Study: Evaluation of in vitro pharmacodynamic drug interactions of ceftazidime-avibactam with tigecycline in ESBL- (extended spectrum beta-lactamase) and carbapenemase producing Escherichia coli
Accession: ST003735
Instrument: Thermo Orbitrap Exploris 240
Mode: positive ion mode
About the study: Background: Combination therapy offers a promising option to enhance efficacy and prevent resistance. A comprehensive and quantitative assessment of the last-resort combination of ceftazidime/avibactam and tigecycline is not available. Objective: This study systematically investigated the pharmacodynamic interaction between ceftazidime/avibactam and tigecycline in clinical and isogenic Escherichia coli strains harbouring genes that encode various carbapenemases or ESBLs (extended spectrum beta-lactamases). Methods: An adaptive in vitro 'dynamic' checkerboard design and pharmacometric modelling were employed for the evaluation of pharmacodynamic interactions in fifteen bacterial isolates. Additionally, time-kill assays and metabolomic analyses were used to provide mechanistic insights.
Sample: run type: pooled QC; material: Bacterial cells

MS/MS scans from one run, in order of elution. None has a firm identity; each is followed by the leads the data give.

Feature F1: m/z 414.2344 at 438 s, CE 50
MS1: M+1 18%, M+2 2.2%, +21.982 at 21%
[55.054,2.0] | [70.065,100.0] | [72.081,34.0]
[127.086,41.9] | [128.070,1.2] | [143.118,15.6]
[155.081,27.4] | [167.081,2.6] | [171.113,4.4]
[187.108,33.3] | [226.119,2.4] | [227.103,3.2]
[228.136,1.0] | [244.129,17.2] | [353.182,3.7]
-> [M+H]+ of C18H31N5O6; a weak lead is CC(N)C(=O)NC(C(=O)NCC(=O)N1CCCC1C(=O)NC(C)C(=O)O)C(C)C or something close to it. Class: Polypeptides. Confidence 0.51.
Peaks:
- 70.065 = C4H8N+
- 72.081 = C4H10N+
- 127.086 = C6H11N2O+
- 143.118 = C7H15N2O+
- 155.081 = C7H11N2O2+
- 171.113 = C8H15N2O2+
- 187.108 = C8H15N2O3+
- 244.129 = C10H18N3O4+
Candidates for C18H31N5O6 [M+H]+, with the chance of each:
- 0.39 CC(N)C(=O)NC(C(=O)NCC(=O)N1CCCC1C(=O)NC(C)C(=O)O)C(C)C
- 0.03 CC(NC(=O)C1CCCN1C(=O)CNC(=O)C(C)NC(=O)C(N)C(C)C)C(=O)O (in silico)
- 0.58 not listed

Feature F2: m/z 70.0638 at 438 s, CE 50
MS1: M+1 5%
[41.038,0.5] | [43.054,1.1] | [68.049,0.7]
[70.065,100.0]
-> Best ion formula, uncertain: C4H8N+. Confidence 0.88.
Peaks:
- 41.038 = C3H5+ (loss of CH3N)
- 43.054 = C3H7+ (loss of HCN)
- 70.065 = precursor

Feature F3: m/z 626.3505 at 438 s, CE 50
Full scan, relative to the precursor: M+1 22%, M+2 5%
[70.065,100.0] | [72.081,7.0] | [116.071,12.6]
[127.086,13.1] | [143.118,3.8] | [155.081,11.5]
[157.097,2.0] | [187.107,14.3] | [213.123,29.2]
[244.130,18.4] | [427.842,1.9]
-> Ranked ion formulas (unconfirmed): C28H48N7O9+ 0.12. Small ions: 155.081 C7H11N2O2+, 127.086 C6H11N2O+, 116.071 C5H10NO2+, 72.081 C4H10N+, 70.065 C4H8N+. Commonly read as 70.065 (proline immonium), though other structures fit.

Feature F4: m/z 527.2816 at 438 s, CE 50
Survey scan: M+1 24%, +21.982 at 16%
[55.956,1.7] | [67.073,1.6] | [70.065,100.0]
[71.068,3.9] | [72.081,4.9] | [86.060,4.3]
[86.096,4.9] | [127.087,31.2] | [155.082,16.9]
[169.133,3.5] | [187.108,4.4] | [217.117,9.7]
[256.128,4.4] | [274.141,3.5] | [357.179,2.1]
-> Best ion formula, uncertain: C23H39N6O8+. Class: Polypeptides. Confidence 0.70.
Peaks:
- 70.065 = C4H8N+
- 72.081 = C4H10N+
- 86.060 = C4H8NO+
- 86.096 = C5H12N+
- 127.087 = C6H11N2O+
- 155.082 = C7H11N2O2+
- 187.108 = C8H15N2O3+
- 217.117 = C9H17N2O4+
- 256.128 = C11H18N3O4+

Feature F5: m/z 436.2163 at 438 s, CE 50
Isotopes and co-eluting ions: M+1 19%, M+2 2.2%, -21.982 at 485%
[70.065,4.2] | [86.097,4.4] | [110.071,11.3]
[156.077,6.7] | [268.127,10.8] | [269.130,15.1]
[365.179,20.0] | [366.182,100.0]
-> Best ion formula, uncertain: C18H31N5NaO6+. This ion alone may not settle the call. Some main peaks are unassigned, so the spectrum may be mixed.

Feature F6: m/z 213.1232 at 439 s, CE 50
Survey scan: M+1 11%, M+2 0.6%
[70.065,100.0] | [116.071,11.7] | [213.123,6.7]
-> [M+H]+ of C10H16N2O3; a weak lead is Pro-Pro, O=C(O)C1CCCN1C(=O)C1CCCN1 or something close to it. Class: Carboxylic acids and derivatives. Confidence 0.60.
Peaks:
- 70.065 = C4H8N+
- 116.071 = C5H10NO2+ (loss of C5H7NO)
- 213.123 = precursor
Candidates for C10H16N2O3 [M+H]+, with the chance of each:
- 0.60 Pro-Pro, O=C(O)C1CCCN1C(=O)C1CCCN1
- 0.40 not listed

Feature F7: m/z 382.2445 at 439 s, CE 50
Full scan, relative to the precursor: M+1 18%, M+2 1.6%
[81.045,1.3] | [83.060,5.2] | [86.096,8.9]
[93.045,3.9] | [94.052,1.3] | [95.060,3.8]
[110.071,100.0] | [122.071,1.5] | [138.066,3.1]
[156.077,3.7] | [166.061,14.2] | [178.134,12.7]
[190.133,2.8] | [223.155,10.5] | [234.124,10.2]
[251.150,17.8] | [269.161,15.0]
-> [M+H]+ of C18H31N5O4; a weak lead is CCC(C)C(N)C(=O)NC(Cc1cnc[nH]1)C(=O)NC(CC(C)C)C(=O)O or something close to it. Class: Polypeptides. Confidence 0.53.
Peaks:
- 83.060 = C4H7N2+
- 86.096 = C5H12N+
- 110.071 = C5H8N3+
- 166.061 = C7H8N3O2+
- 178.134 = C10H16N3+
- 223.155 = C11H19N4O+
- 234.124 = C12H16N3O2+
- 251.150 = C12H19N4O2+
- 269.161 = C12H21N4O3+
Candidates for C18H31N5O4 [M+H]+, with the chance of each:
- 0.15 CC(C)CC(N)C(=O)NC(Cc1cnc[nH]1)C(=O)NC(CC(C)C)C(=O)O
- 0.09 CCC(C)C(NC(=O)C(Cc1cnc[nH]1)NC(=O)C(N)CC(C)C)C(=O)O
- 0.05 CCC(C)C(N)C(=O)NC(Cc1cnc[nH]1)C(=O)NC(CC(C)C)C(=O)O
- 0.04 CCC(C)C(N)C(=O)NC(Cc1cnc[nH]1)C(=O)NC(C(=O)O)C(C)CC
- 0.67 not listed

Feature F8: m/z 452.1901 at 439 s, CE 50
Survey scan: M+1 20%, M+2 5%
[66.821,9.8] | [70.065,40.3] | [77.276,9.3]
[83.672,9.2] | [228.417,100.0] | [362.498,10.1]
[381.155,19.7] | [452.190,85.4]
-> Composition C18H31KN5O6+; not identified further. This ion alone may not settle the call.

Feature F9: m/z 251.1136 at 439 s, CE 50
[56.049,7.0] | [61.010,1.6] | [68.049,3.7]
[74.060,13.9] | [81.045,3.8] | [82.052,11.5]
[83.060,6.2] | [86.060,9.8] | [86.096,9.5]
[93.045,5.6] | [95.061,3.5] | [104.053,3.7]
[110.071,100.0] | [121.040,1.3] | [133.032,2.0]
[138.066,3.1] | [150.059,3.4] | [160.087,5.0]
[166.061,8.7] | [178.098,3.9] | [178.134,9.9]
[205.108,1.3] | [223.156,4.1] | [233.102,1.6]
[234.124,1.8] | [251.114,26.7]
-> C11H15N4O3+; most likely C11H14N4O3 as [M+H]+. No structure assigned. Class: Carboxylic acids and derivatives. Confidence 0.86. The spectrum may be mixed.
Peaks:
- 56.049 = C3H6N+
- 74.060 = C3H8NO+
- 83.060 = C4H7N2+
- 86.060 = C4H8NO+
- 86.096 = C5H12N+
- 93.045 = C5H5N2+
- 110.071 = C5H8N3+
- 160.087 = C9H10N3+ (loss of C2H5NO3)
- 166.061 = C7H8N3O2+ (loss of C4H7NO)
- 251.114 = precursor

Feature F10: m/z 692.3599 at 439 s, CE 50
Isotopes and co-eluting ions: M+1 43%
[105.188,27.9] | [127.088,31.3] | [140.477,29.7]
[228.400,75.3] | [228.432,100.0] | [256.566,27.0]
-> Composition C32H50N7O10+; not identified further. This ion alone may not settle the call. Some main peaks are unassigned, so the spectrum may be mixed.

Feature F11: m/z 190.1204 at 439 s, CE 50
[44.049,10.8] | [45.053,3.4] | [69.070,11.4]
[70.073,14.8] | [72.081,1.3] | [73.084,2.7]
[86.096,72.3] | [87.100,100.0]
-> Small ions: 86.096 C5H12N+, 69.070 C5H9+, 44.049 C2H6N+. Commonly read as 86.096 (leucine or isoleucine immonium), though other structures fit. The spectrum may be mixed.

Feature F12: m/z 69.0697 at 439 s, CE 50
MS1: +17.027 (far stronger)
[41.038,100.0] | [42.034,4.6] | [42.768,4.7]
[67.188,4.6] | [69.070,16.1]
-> Best ion formula, uncertain: C5H9+. Possibly formed in the source. Confidence 0.88.
Peaks:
- 41.038 = C3H5+ (loss of C2H4)
- 69.070 = precursor

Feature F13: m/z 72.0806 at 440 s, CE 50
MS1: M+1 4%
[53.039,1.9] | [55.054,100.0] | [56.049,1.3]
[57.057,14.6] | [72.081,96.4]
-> Composition C4H10N+; not identified further. Confidence 1.00.
Peaks:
- 55.054 = C4H7+ (loss of NH3)
- 72.081 = precursor

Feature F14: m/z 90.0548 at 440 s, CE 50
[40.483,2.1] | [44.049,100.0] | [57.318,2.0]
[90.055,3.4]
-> C3H8NO2+; most likely C3H7NO2 as [M+H]+. No structure assigned. Class: Carboxylic acids and derivatives. This scan alone may not settle the call. Confidence 0.92.
Peaks:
- 44.049 = C2H6N+ (loss of CH2O2)
- 90.055 = precursor
Candidates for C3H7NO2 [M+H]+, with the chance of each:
- 0.29 Alanine, CC(N)C(=O)O
- 0.11 Sarcosine, CNCC(=O)O
- 0.60 not listed

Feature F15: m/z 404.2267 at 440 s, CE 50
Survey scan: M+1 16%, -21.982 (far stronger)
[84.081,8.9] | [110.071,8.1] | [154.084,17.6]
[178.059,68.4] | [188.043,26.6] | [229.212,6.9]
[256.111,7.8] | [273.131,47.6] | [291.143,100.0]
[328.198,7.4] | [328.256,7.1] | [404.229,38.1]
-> [M+Na]+ of C18H31N5O4; a weak lead is CCC(C)C(NC(=O)C(Cc1cnc[nH]1)NC(=O)C(N)CC(C)C)C(=O)O or something close to it. Class: Polypeptides. Confidence 0.51.
Peaks:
- 84.081 = C5H10N+
- 110.071 = C5H8N3+
- 154.084 = C6H13NNaO2+
- 178.059 = C6H9N3NaO2+
- 188.043 = C7H7N3NaO2+
- 273.131 = C12H18N4NaO2+
- 291.143 = C12H20N4NaO3+
- 328.198 = C14H26N5O4+ (loss of C4H5Na)
- 404.229 = precursor

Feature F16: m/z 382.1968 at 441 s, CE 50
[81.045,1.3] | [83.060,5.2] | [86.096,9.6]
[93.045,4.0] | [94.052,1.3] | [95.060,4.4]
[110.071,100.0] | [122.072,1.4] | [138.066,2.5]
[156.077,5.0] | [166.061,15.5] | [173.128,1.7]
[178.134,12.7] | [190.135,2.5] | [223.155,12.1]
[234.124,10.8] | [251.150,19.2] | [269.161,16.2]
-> C18H28N3O6+; most likely C18H27N3O6 as [M+H]+. No structure assigned. This scan alone may not settle the call. Confidence 0.93. The spectrum may be mixed.
Peaks:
- 83.060 = C4H7N2+
- 86.096 = C5H12N+
- 93.045 = C5H5N2+
- 95.060 = C5H7N2+
- 110.071 = C5H8N3+
- 156.077 = C6H10N3O2+
- 166.061 = C7H8N3O2+
- 178.134 = C10H16N3+
- 223.155 = C13H21NO2+•
- 234.124 = C12H16N3O2+
Candidates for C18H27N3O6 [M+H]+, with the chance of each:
- 0.47 Thr-Val-Tyr, CC(C)C(NC(=O)C(N)C(C)O)C(=O)NC(Cc1ccc(O)cc1)C(=O)O
- 0.04 Val-Thr-Tyr, CC(C)C(N)C(=O)NC(C(=O)NC(Cc1ccc(O)cc1)C(=O)O)C(C)O
- 0.49 not listed

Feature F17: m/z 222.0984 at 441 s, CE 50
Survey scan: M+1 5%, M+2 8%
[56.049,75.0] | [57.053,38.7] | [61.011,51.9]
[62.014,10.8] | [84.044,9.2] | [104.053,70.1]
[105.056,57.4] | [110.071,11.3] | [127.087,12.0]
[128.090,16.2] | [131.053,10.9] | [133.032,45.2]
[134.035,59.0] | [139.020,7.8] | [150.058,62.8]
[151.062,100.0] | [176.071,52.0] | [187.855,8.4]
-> Composition C8H17N2O3S+; not identified further. Class: Carboxylic acids and derivatives. What was isolated is the M+1 isotope of that ion. Confidence 0.98.

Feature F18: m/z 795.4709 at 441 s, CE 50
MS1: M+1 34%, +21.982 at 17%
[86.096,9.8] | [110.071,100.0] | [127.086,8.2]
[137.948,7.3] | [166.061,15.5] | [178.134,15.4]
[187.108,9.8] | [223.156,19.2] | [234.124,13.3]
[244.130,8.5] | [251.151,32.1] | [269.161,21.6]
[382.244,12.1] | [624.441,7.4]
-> Small ions: 166.061 C7H8N3O2+, 127.086 C6H11N2O+, 110.071 C5H8N3+, 86.096 C5H12N+. Commonly read as 110.071 (histidine immonium), though other structures fit.

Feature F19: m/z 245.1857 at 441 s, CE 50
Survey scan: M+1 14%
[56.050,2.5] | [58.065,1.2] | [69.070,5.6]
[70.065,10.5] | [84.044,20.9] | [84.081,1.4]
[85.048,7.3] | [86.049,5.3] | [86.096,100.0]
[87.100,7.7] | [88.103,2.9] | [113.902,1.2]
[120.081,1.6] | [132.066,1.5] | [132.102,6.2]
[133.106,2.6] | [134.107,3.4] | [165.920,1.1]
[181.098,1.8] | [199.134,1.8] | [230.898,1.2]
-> [M+H]+ of C12H24N2O3; probably Leucylleucine, CC(C)CC(N)C(=O)NC(CC(C)C)C(=O)O or a near isomer. Class: Carboxylic acids and derivatives. Confidence 0.79.
Peaks:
- 69.070 = C5H9+
- 70.065 = C4H8N+
- 84.044 = C4H6NO+
- 86.096 = C5H12N+
- 132.102 = C6H14NO2+
Candidates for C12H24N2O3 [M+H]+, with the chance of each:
- 0.23 Leucylleucine, CC(C)CC(N)C(=O)NC(CC(C)C)C(=O)O
- 0.11 H-Leu-Ile-OH, CCC(C)C(NC(=O)C(N)CC(C)C)C(=O)O
- 0.06 H-Ile-Leu-OH, CCC(C)C(N)C(=O)NC(CC(C)C)C(=O)O
- 0.03 Isoleucylisoleucine, CCC(C)C(N)C(=O)NC(C(=O)O)C(C)CC
- 0.57 not listed
